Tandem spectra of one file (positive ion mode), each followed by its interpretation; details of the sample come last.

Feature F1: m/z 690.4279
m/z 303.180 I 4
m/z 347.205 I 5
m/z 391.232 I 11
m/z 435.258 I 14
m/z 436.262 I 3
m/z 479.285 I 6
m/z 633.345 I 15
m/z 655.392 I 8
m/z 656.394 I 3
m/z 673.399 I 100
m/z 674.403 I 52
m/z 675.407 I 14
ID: Ion formula C31H64NO15+; adduct and structure open. This scan alone may not settle the call. RT = 313 s

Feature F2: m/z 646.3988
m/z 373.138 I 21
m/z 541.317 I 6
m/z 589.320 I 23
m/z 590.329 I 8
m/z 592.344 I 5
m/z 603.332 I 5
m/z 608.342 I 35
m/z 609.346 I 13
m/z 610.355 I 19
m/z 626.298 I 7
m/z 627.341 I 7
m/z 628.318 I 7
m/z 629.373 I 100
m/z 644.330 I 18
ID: Ion C29H60NO14+, likely [M+NH4]+ of C29H56O14; structure open. This scan alone may not settle the call. RT = 317 s.
Annotated peaks: m/z 629.373 C29H57O14+ (loss of NH3)
Possible structures for C29H56O14 [M+NH4]+ (probability): 0.19 C#CCOCCOCCOCCOCCOCCOCCOCCOCCOCCOCCOCCOCCOCCO | 0.81 not listed

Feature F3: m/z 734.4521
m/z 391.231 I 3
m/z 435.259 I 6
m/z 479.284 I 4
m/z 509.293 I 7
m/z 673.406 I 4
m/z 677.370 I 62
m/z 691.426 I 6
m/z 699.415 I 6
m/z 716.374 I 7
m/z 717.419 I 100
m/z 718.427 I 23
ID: Ion formula C33H68NO16+; adduct and structure open. This scan alone may not settle the call. RT = 318 s

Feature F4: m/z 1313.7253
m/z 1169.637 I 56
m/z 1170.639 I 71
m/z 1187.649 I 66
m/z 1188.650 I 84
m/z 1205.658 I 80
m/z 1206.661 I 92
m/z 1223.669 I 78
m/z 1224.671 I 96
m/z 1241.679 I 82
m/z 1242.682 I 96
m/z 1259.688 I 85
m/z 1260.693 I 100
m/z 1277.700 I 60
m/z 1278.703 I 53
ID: Mass differences fit 2 H2O to 1277.700, 3 H2O to 1259.688. Formula: undetermined. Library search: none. RT = 315 s

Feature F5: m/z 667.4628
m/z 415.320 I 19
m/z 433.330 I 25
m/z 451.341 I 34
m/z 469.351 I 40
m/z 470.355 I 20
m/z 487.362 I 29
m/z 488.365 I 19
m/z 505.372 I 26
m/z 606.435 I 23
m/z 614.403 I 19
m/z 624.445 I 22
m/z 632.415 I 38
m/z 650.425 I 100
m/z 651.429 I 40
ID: Ranked ion formulas (unconfirmed): C35H63N4O8+, score 0.22. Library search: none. RT = 315 s

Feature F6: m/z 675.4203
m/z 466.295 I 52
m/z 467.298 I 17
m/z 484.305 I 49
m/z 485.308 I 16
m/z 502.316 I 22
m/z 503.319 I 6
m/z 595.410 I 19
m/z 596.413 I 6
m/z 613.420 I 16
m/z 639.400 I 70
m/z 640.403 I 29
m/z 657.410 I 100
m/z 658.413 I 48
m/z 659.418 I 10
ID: Mass differences fit H2O to 657.410, 2 H2O to 639.400. Formula: undetermined. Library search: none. RT = 318 s

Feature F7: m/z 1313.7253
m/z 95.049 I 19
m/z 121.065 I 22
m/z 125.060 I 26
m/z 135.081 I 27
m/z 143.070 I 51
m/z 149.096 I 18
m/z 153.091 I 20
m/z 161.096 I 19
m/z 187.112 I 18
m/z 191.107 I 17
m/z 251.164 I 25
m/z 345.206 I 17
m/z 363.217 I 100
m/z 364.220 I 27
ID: Low-mass fragments fit 149.096 C10H13O+, 143.070 C7H11O3+, 135.081 C9H11O+, 125.060 C7H9O2+, 121.065 C8H9O+, 95.049 C6H7O+. Formula: undetermined. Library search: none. RT = 314 s

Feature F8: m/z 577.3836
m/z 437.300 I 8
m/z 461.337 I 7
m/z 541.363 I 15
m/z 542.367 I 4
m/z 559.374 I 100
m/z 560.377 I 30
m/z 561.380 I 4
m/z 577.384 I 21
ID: Tentative composition C32H53N2O7+. RT = 313 s.
Annotated peaks: m/z 437.300 C24H41N2O5+ | m/z 461.337 C27H45N2O4+ | m/z 541.363 C32H49N2O5+ (loss of 2 H2O) | m/z 559.374 C32H51N2O6+ (loss of H2O) | m/z 577.384 C32H53N2O7+ (precursor)

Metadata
Sample origin: Ostreopsis
Acquired on: LTQ Orbitrap Elite
This injection: extract: PPL solid phase extraction at pH 8; method: HCD 25 fragmentation; material: culture supernatant
Project: Non-targted LC-MS/MS of Ostreopsis exometabolome from culture PPL extracts and PLTX standard
